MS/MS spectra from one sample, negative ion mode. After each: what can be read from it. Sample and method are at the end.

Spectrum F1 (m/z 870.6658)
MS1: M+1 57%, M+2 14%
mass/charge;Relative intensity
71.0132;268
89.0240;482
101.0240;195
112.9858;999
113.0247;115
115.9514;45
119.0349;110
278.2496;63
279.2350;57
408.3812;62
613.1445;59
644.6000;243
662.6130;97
Small ions: 119.0349 C4H7O4-, 113.0247 C5H5O3-, 101.0240 C4H5O3-, 89.0240 C3H5O3-, 71.0132 C3H3O2-. Commonly read as 89.0240 (lactate), though other structures fit. Retention 16.9 min. CE 30.

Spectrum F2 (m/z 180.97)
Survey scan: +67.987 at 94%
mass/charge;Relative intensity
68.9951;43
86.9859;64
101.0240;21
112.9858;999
Reads as inorganic or metal-containing ion. (p = 0.80). Retention 17.0 min. CE 30.

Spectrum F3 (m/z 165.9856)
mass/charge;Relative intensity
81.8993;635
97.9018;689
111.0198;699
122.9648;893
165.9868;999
Reads as inorganic or metal-containing ion. (p = 0.65). Retention 17.2 min. CE 30.

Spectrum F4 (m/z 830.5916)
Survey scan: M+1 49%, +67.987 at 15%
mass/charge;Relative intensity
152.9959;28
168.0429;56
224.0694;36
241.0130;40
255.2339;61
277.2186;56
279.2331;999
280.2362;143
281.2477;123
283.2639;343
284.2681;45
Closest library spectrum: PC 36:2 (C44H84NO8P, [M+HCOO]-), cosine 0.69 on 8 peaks; too weak to name it. Retention 16.9 min. CE 30.

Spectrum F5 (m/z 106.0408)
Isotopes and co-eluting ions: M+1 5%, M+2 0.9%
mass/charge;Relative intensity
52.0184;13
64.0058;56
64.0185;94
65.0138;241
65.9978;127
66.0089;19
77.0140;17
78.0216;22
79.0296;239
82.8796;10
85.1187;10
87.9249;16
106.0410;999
Small ions: 79.0296 C4H3N2-. Retention 17.2 min. CE 30.

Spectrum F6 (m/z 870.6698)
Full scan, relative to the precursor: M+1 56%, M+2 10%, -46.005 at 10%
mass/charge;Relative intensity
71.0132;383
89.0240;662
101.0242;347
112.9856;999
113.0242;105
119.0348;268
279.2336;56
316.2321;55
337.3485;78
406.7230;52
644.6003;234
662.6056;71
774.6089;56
Small ions: 119.0348 C4H7O4-, 113.0242 C5H5O3-, 101.0242 C4H5O3-, 89.0240 C3H5O3-, 71.0132 C3H3O2-. Commonly read as 89.0240 (lactate), though other structures fit. Retention 16.7 min. CE 30.

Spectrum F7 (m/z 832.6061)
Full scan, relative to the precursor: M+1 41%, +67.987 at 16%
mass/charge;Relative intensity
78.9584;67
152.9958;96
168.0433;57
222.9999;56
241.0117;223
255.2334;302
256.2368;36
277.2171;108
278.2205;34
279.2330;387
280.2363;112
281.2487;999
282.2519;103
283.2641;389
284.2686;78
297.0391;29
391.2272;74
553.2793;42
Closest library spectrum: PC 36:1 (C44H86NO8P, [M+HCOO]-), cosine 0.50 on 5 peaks; too weak to name it. Retention 16.7 min. CE 30.

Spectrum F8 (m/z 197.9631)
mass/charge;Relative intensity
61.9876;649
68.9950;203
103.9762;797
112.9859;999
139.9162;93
Likely salt cluster ion: C2NO5F3Na-. (p = 0.97). Retention 16.8 min. CE 30.

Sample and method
Organism: Zea mays
MS platform: Thermo Q Exactive Orbitrap
Material: Maize kernel
Treatment: control temperature (normal day / normal night)
Method: negative mode
Time: 16 days after pollination
Sample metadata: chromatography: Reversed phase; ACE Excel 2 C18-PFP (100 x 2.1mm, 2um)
Title: 2014 Biotron Experiment Metabolites
Repository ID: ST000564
